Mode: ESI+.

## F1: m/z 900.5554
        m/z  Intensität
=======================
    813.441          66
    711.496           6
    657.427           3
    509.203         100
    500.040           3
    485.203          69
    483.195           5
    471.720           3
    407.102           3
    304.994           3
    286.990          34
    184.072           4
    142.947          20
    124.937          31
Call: Best ion formula, uncertain: C47H83NO13P+. This ion alone may not settle the call. Eluted at 2397 s.

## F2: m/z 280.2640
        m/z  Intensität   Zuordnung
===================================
    280.263         100 C18H34NO+ precursor
    263.237          94 C18H31O+ (loss of NH3)
    245.226          67 C18H29+ (loss of H2O + NH3)
    165.164          10   C12H21+
    163.148          10   C12H19+
    151.148           8   C11H19+
    149.132          11   C11H17+
    135.117           9   C10H15+
    128.107           9  C7H14NO+
    123.117          12    C9H15+
    121.101           9    C9H13+
    114.091           9  C6H12NO+
    109.101          17    C8H13+
     95.086          16    C7H11+
Call: The ion is C18H34NO+. This scan alone may not settle the call. Eluted at 2402 s.

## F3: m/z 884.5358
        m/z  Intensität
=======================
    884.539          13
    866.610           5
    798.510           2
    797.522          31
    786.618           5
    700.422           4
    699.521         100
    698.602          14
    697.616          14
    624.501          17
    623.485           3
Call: Best ion formula, uncertain: C46H78NO15+. This scan alone may not settle the call. Eluted at 2407 s.

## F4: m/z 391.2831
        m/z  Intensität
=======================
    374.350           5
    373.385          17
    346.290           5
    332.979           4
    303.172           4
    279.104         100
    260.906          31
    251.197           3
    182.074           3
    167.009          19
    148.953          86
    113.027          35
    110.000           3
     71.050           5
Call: Best ion formula, uncertain: C24H39O4+. This scan alone may not settle the call. Some main peaks are unassigned, so the spectrum may be mixed. Eluted at 2410 s.

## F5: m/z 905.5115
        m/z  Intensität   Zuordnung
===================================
    818.503          10 C44H76NaO10P+•
    817.723           2
    807.665           3
    720.512          19 C40H73NaO9+•
    698.552           3
    663.529           3
    645.483         100
    623.553           5
    282.978          17
Call: A weak lead: PI 38:6, C47H79O13P, [M+Na]+. Eluted at 2416 s.

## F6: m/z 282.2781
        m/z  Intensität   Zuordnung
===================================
    282.279         100 C18H36NO+ precursor
    265.252          34 C18H33O+ (loss of NH3)
    247.242          38 C18H31+ (loss of H2O + NH3)
    163.148           8
    149.132          13   C11H17+
    135.117          13   C10H15+
    128.107          10  C7H14NO+
    121.101           8    C9H13+
    114.091          12  C6H12NO+
    111.117          11    C8H15+
    109.101           9    C8H13+
    100.076           7  C5H10NO+
     97.101          16    C7H13+
     95.085          10    C7H11+
Call: A weak lead: FA 18:1 amide, C18H35NO, [M+H]+. Eluted at 2417 s.

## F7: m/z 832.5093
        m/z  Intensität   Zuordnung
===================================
    814.493          14
    773.740           9
    769.537           5
    745.548          13
    734.637          19
    732.556           3
    691.600           7
    689.718           3
    648.868           4
    647.467         100 C42H63O5+
    398.209           3
    355.044           3
    267.042           4
    184.086           3
Call: Best ion formula, uncertain: C46H75NO10P+. This scan alone may not settle the call. Eluted at 2432 s.

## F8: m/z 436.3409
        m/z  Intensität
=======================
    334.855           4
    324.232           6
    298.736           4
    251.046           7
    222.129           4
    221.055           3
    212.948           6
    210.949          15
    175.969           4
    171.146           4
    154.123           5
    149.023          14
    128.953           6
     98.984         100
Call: Best ion formula, uncertain: C26H46NO4+. This scan alone may not settle the call. Some main peaks are unassigned, so the spectrum may be mixed. Eluted at 2433 s.

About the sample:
Sample origin: Mus musculus
Mass spectrometer: LTQ Orbitrap Velos
Preparation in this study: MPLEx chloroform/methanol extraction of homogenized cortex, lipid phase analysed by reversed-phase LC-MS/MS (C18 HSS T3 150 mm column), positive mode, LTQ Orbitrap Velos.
This injection: strain: C57BL/6J; treatment: West Nile virus E218A mutant; extract: MPLEx chloroform/methanol, lipid phase; time: 4 days; method: LC-MS/MS lipidomics, positive mode, C18 150 mm; material: brain cortex
Study: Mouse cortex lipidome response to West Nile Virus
